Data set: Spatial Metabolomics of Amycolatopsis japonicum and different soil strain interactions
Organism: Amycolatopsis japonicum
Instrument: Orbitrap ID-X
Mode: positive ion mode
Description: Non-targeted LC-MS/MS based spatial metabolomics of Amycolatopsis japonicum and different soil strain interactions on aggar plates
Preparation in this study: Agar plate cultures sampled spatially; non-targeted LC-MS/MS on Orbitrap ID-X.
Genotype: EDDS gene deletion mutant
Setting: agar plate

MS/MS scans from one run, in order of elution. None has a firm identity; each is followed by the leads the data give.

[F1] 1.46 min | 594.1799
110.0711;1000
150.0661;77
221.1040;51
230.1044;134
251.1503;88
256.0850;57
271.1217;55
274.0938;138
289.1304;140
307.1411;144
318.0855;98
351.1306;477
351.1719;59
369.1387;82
Low-mass fragments fit 110.0711 C5H8N3+.

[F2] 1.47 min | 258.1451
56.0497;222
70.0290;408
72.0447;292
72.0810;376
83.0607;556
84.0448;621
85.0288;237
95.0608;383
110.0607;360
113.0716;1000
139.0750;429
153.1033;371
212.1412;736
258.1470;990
Low-mass fragments fit 95.0608 C5H7N2+, 85.0288 C4H5O2+, 84.0448 C4H6NO+, 83.0607 C4H7N2+, 72.0810 C4H10N+, 72.0447 C3H6NO+, 70.0290 C3H4NO+, 56.0497 C3H6N+.

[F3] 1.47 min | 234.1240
55.9342;103
58.0650;144 [C3H8N+]
69.0332;283 [C4H5O+]
81.0444;211 [C4H5N2+]
84.0441;144 [C4H6NO+]
84.0806;155 [C5H10N+]
86.0598;196 [C4H8NO+]
94.0523;396 [C5H6N2+•]
95.0604;159 [C5H7N2+]
110.0712;240 [C5H8N3+]
112.0392;107 [C5H6NO2+]
124.0392;1000 [C6H6NO2+]
132.0652;232
190.1343;228 [C11H16N3+ loss of CO2]
C12H16N3O2+; most likely C12H15N3O2 as [M+H]+. No structure assigned.
Candidates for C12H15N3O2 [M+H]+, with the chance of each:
Pardoprunox, CN1CCN(c2cccc3[nH]c(=O)oc23)CC1 (0.12)
none of these (0.88)

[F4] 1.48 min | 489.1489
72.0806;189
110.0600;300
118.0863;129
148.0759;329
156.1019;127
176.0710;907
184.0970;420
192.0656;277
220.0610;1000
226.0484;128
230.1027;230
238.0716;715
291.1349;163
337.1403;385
Low-mass fragments fit 156.1019 C8H14NO2+, 118.0863 C5H12NO2+, 110.0600 C6H8NO+, 72.0806 C4H10N+.

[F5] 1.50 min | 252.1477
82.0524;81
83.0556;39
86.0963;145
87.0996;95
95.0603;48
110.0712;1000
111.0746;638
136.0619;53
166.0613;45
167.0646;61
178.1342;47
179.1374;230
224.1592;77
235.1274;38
Low-mass fragments fit 110.0712 C5H8N3+, 86.0963 C5H12N+.

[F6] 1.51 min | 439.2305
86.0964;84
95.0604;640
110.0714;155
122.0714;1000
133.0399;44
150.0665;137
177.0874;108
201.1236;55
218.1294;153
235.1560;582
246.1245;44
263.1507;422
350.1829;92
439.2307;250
Candidate ion formulas, none certain: C19H31N6O6+, score 0.44. Low-mass fragments fit 122.0714 C6H8N3+, 110.0714 C5H8N3+, 95.0604 C5H7N2+, 86.0964 C5H12N+.

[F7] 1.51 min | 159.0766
55.9342;1000
60.0442;105 [C2H6NO+ loss of C4H5NO2]
67.0540;208 [C5H7+ loss of CH4N2O3]
71.9291;86
72.0441;376 [C3H6NO+ loss of C3H5NO2]
72.9369;313
83.0602;831 [C4H7N2+ loss of C2H4O3]
84.0442;332 [C4H6NO+ loss of C2H5NO2]
90.9475;137
95.0602;86 [C5H7N2+ loss of CH2O2 + H2O]
113.0598;121
113.0708;583 [C5H9N2O+ loss of CH2O2]
128.9506;97
159.0764;236 [precursor]
Ion formula probably C6H11N2O3+.

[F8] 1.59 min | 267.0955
70.0649;42 [C4H8N+]
87.0438;182 [C4H7O2+]
110.0599;45 [C6H8NO+]
120.0807;352 [C8H10N+]
123.0791;47
124.0868;35
135.0916;63 [C8H11N2+]
137.1073;78 [C8H13N2+]
138.0535;196 [C5H9NNaO2+]
152.0318;84 [C5H7NNaO3+]
163.0869;43 [C9H11N2O+]
170.0425;1000 [C5H9NNaO4+ loss of C5H7NO]
181.0974;30
267.0960;198 [precursor]
C10H16N2NaO5+; most likely C10H16N2O5 as [M+Na]+. No structure assigned. Likely class: Carboxylic acids and derivatives. Another ion of the same compound would help confirm this.

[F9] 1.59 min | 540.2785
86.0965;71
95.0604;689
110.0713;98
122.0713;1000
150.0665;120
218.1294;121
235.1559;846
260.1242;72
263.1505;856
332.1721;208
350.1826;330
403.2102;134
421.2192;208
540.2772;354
Low-mass fragments fit 122.0713 C6H8N3+, 110.0713 C5H8N3+, 95.0604 C5H7N2+, 86.0965 C5H12N+.

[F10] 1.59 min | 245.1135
60.0446;415 [C2H6NO+]
70.0654;1000 [C4H8N+]
84.0448;36
84.0811;41 [C5H10N+]
98.0606;100 [C5H8NO+]
99.0640;44
102.0554;40
116.0714;906 [C5H10NO2+]
120.0816;146 [C8H10N+]
128.1078;124 [C7H14NO+]
138.0559;37
139.0592;87 [C4H11O5+]
154.0748;33
181.0986;125
C10H17N2O5+; most likely C10H16N2O5 as [M+H]+. No structure assigned. Likely class: Carboxylic acids and derivatives.

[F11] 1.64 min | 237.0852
55.0542;61 [C4H7+]
55.9343;64
70.0650;199 [C4H8N+]
86.0600;58 [C4H8NO+]
87.0439;74 [C4H7O2+]
91.0542;81 [C7H7+]
95.0851;58 [C7H11+]
138.0530;58 [C5H9NNaO2+ loss of C4H5NO2]
140.0318;1000 [C4H7NNaO3+ loss of C5H7NO]
146.0598;144 [C9H8NO+ loss of H6NNaO3]
149.0711;54 [C8H9N2O+ loss of CH5NaO3]
177.1016;129
195.1137;60
237.0851;411 [precursor]
C9H14N2NaO4+; most likely C9H14N2O4 as [M+Na]+. No structure assigned. Likely class: Carboxylic acids and derivatives. This scan alone may not settle the call.
Candidates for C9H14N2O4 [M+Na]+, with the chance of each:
1-(2-acetamidoacetyl)pyrrolidine-2-carboxylic acid, CC(=O)NCC(=O)N1CCCC1C(=O)O (0.09)
CC(NC=O)C(=O)N1CCCC1C(=O)O (in silico) (0.03)
none of these (0.88)

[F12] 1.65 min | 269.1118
70.0649;697 [C4H8N+]
110.0712;929
112.0505;354
116.0706;401 [C5H10NO2+]
126.0548;214 [C6H8NO2+]
139.0868;229 [C7H11N2O+]
140.0684;639 [C5H11NNaO2+]
152.0318;1000 [C5H7NNaO3+]
152.0704;198 [C8H10NO2+]
164.0821;649
170.0426;175 [C5H9NNaO4+ loss of C5H9NO]
177.1028;242 [C10H13N2O+ loss of H5NaO4]
251.1017;208
269.1132;323 [precursor]
C10H18N2NaO5+; most likely C10H18N2O5 as [M+Na]+. No structure assigned. Likely class: Carboxylic acids and derivatives. This scan alone may not settle the call.
Candidates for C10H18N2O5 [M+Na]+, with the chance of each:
gamma-glutamylvaline, CC(C)C(NC(=O)CCC(N)C(=O)O)C(=O)O (0.07)
CC(C)C(N)C(=O)OC(=O)CCC(N)C(=O)O (0.05)
none of these (0.88)

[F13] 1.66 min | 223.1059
70.0650;61 [C4H8N+]
80.0495;35
84.0809;44 [C5H10N+]
87.0442;91 [C4H7O2+]
110.0711;49
137.1075;72 [C8H13N2+ loss of CH3NaO3]
139.0871;37
151.1239;48
161.0714;53
163.0840;182 [C7H12N2NaO+ loss of C2H4O2]
164.0683;928 [C7H11NNaO2+ loss of C2H5NO]
177.1020;80
205.0950;120 [C9H14N2NaO2+ loss of H2O]
223.1056;1000 [precursor]
Ion formula probably C9H16N2NaO3+.

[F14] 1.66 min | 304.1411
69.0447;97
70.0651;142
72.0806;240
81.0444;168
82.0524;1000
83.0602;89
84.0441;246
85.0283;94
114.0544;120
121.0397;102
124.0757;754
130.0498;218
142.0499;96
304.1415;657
Candidate ion formulas, none certain: C14H18N5O3+, score 0.37. Low-mass fragments fit 142.0499 C6H8NO3+, 130.0498 C5H8NO3+, 124.0757 C7H10NO+, 114.0544 C5H8NO2+, 85.0283 C4H5O2+, 84.0441 C4H6NO+, 83.0602 C4H7N2+, 81.0444 C4H5N2+, 72.0806 C4H10N+, 70.0651 C4H8N+, 69.0447 C3H5N2+.

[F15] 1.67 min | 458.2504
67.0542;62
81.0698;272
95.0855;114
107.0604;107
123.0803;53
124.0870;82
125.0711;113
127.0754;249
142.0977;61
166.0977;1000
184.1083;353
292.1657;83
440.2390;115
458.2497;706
Candidate ion formulas, none certain: C21H36N3O8+, score 0.86. If right, neutral C21H35N3O8, [M+H]+. Under C21H36N3O8+: peaks explained: 440.2390 C21H34N3O7+, 292.1657 C15H22N3O3+, 184.1083 C8H14N3O2+, 166.0977 C8H12N3O+, 142.0977 C6H12N3O+, 127.0754 C7H11O2+, 125.0711 C6H9N2O+, 124.0870 C6H10N3+, 123.0803 C8H11O+, 107.0604 C6H7N2+, 95.0855 C7H11+, 81.0698 C6H9+, 67.0542 C5H7+. Losses from the precursor: H2O to 440.2390.

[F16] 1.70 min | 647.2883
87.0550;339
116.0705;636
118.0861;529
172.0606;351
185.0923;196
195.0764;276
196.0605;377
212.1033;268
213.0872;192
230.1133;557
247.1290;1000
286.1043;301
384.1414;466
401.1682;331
Low-mass fragments fit 172.0606 C7H10NO4+, 118.0861 C5H12NO2+, 116.0705 C5H10NO2+, 87.0550 C3H7N2O+.

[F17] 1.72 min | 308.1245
70.0649;159 [C4H8N+]
84.0442;93 [C4H6NO+]
110.0712;124 [C5H8N3+]
125.0709;115 [C6H9N2O+]
133.0760;202 [C8H9N2+]
135.0917;156 [C8H11N2+]
161.0711;166 [C9H9N2O+]
166.0976;105 [C8H12N3O+]
167.1181;160 [C9H15N2O+]
178.0979;1000 [C9H12N3O+]
195.1131;714 [C10H15N2O2+]
216.1138;469 [C12H14N3O+ loss of C2H4O4]
262.1196;531
308.1251;239 [precursor]
C14H18N3O5+; most likely C14H17N3O5 as [M+H]+. No structure assigned. Likely class: Carboxylic acids and derivatives.

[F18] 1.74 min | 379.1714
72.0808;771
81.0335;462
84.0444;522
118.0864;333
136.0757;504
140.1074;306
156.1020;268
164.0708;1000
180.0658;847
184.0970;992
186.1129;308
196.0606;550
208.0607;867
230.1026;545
Low-mass fragments fit 156.1020 C8H14NO2+, 140.1074 C8H14NO+, 136.0757 C8H10NO+, 118.0864 C5H12NO2+, 84.0444 C4H6NO+, 81.0335 C5H5O+, 72.0808 C4H10N+.

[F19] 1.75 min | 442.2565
70.0648;93 [C4H8N+]
82.0648;82 [C5H8N+]
84.0804;492 [C5H10N+]
124.0754;197 [C7H10NO+]
141.1020;342 [C7H13N2O+]
155.1176;174 [C8H15N2O+]
193.0970;90 [C10H13N2O2+]
233.1396;174 [C12H17N4O+]
288.1458;216 [C14H18N5O2+]
290.1617;313 [C14H20N5O2+]
302.1616;1000 [C15H20N5O2+]
342.1561;120 [C17H20N5O3+]
413.2300;404 [C21H29N6O3+ loss of CH3N]
442.2567;744 [precursor]
C22H32N7O3+; most likely C22H31N7O3 as [M+H]+. No structure assigned.

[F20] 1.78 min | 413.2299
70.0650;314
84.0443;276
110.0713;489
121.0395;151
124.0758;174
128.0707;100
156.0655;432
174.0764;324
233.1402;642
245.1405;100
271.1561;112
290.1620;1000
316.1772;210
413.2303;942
Candidate ion formulas, none certain: C21H29N6O3+, score 0.14. Low-mass fragments fit 174.0764 C7H12NO4+, 156.0655 C7H10NO3+, 128.0707 C6H10NO2+, 124.0758 C7H10NO+, 110.0713 C5H8N3+, 84.0443 C4H6NO+, 70.0650 C4H8N+.

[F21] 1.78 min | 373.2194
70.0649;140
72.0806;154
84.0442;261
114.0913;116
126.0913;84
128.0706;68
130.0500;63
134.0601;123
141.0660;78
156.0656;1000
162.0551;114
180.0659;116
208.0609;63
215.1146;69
Candidate ion formulas, none certain: C15H29N6O5+, score 0.28. Low-mass fragments fit 156.0656 C7H10NO3+, 141.0660 C6H9N2O2+, 130.0500 C5H8NO3+, 128.0706 C6H10NO2+, 126.0913 C7H12NO+, 114.0913 C6H12NO+, 84.0442 C4H6NO+, 72.0806 C4H10N+, 70.0649 C4H8N+.

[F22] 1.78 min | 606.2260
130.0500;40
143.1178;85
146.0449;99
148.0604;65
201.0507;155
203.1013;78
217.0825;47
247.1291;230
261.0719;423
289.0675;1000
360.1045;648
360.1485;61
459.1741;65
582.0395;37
Low-mass fragments fit 148.0604 C5H10NO4+, 146.0449 C5H8NO4+, 143.1178 C7H15N2O+.

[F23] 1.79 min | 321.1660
72.0806;651 [C4H10N+]
74.0601;159 [C3H8NO+]
84.0442;436 [C4H6NO+]
85.0284;145 [C4H5O2+]
92.0706;143 [C3H10NO2+]
110.0713;177
112.0755;158 [C6H10NO+]
130.0501;159 [C5H8NO3+]
140.0709;230 [C7H10NO2+]
158.0814;701 [C7H12NO3+]
184.0971;1000 [C9H14NO3+]
186.0766;958 [C8H12NO4+]
204.0866;133 [C8H14NO5+]
230.1031;558 [C10H16NO5+ loss of C3H9NO2]
Ion formula probably C13H25N2O7+.

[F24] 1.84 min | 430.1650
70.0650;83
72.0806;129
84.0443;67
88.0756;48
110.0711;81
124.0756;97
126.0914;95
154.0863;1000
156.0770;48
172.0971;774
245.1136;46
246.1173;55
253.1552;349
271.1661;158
Candidate ion formulas, none certain: C18H28N3O7S+, score 0.18. Low-mass fragments fit 172.0971 C8H14NO3+, 154.0863 C8H12NO2+, 126.0914 C7H12NO+, 124.0756 C7H10NO+, 110.0711 C5H8N3+, 84.0443 C4H6NO+, 72.0806 C4H10N+, 70.0650 C4H8N+.

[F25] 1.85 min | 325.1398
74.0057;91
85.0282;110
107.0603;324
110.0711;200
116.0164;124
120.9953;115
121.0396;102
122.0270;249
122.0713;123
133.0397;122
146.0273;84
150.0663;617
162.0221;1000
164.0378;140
Low-mass fragments fit 122.0713 C6H8N3+, 110.0711 C5H8N3+, 107.0603 C6H7N2+, 85.0282 C4H5O2+.

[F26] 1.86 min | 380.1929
70.0649;419 [C4H8N+]
84.0440;66 [C4H6NO+]
110.0710;122 [C5H8N3+]
112.0868;111 [C5H10N3+]
114.1026;119 [C5H12N3+]
115.0866;116 [C5H11N2O+]
116.0705;307 [C5H10NO2+]
130.0974;109 [C5H12N3O+]
136.0757;1000 [C8H10NO+]
158.0924;580 [C6H12N3O2+]
175.1193;921 [C6H15N4O2+]
178.0866;636 [C10H12NO2+]
237.0877;127 [C11H13N2O4+]
380.1944;200 [precursor]
C17H26N5O5+; most likely C17H25N5O5 as [M+H]+. No structure assigned.
Candidates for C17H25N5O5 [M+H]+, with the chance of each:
CC(=O)NC(Cc1ccc(O)cc1)C(=O)NC(CCCN=C(N)N)C(=O)O (0.20)
none of these (0.80)

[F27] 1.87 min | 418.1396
86.0961;79 [C5H12N+]
97.0282;495 [C5H5O2+]
98.0315;200
98.0598;182 [C5H8NO+]
110.0346;114 [C4H4N3O+]
118.0319;119 [C4H8NOS+]
127.0612;144 [C4H7N4O+]
128.0452;196 [C4H6N3O2+]
134.0269;175 [C4H8NO2S+]
144.0654;1000 [C6H10NO3+]
145.0688;521 [C7H13OS+]
160.0427;79 [C6H10NO2S+]
186.0584;80 [C8H12NO2S+]
201.1235;226 [C9H17N2O3+]
C15H24N5O7S+; most likely C15H23N5O7S as [M+H]+. No structure assigned.
Candidates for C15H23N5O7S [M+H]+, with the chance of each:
CC(=O)NC(CCSCC1OC(n2cnc(C(N)=O)c2N)C(O)C1O)C(=O)O (in silico) (0.19)
none of these (0.81)

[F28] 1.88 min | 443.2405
70.0649;70 [C4H8N+]
82.0651;76 [C5H8N+]
84.0807;558 [C5H10N+]
110.0711;61 [C5H8N3+]
150.0914;93 [C9H12NO+]
233.1396;59 [C12H17N4O+]
235.1553;58 [C12H19N4O+]
250.1659;53 [C12H20N5O+]
290.1624;56
302.1615;1000 [C15H20N5O2+]
316.1770;244 [C16H22N5O2+]
330.1925;71 [C17H24N5O2+]
360.1654;66 [C17H22N5O4+ loss of C5H9N]
443.2401;600 [precursor]
C22H31N6O4+; most likely C22H30N6O4 as [M+H]+. No structure assigned.

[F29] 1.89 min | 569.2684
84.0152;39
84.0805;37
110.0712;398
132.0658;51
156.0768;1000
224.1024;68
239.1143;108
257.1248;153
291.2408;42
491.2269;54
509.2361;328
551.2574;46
Candidate ion formulas, none certain: C23H37N8O9+, score 0.13. Low-mass fragments fit 156.0768 C6H10N3O2+, 132.0658 C5H10NO3+, 110.0712 C5H8N3+.
